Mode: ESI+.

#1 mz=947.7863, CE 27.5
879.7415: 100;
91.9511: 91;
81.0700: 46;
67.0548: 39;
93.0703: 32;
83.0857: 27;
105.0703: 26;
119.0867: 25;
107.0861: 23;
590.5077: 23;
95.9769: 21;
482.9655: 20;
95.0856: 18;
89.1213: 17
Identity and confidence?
Best ion formula, uncertain: C61H104NO6+. The spectrum may be mixed. Eluted at 20.5 min.

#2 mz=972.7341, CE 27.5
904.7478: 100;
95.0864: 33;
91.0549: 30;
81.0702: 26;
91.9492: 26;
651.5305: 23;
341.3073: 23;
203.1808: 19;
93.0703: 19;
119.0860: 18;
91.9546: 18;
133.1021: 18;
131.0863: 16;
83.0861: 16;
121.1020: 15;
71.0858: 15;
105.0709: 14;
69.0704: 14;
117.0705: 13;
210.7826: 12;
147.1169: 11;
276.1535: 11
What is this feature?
Fragments with one fitting formula: 133.1021 C10H13+, 131.0863 C10H11+, 121.1020 C9H13+, 119.0860 C9H11+, 117.0705 C9H9+, 105.0709 C8H9+, 95.0864 C7H11+, 93.0703 C7H9+, 91.0549 C7H7+, 83.0861 C6H11+, 81.0702 C6H9+, 71.0858 C5H11+, 69.0704 C5H9+. No formula scored well. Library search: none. The spectrum may be mixed. Eluted at 20.6 min.

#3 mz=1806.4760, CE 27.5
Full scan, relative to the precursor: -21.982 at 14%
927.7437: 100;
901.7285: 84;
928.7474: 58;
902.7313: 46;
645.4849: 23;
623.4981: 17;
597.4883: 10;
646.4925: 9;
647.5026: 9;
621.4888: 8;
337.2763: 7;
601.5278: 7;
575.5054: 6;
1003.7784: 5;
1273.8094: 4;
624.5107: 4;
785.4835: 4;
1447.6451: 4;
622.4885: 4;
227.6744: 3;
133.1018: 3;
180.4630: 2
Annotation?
Best ion formula, uncertain: C118H197O12+. Another ion of the same compound would help confirm this. Much of the strong signal is not assigned to this ion. Eluted at 20.2 min.

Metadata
Acquired on: Thermo Q Exactive Orbitrap
Sample metadata: run type: pooled QC; chromatography: Reversed phase; Thermo Acclaim C30 (150 x 2.1mm,3um); material: Blood (plasma)
Dataset: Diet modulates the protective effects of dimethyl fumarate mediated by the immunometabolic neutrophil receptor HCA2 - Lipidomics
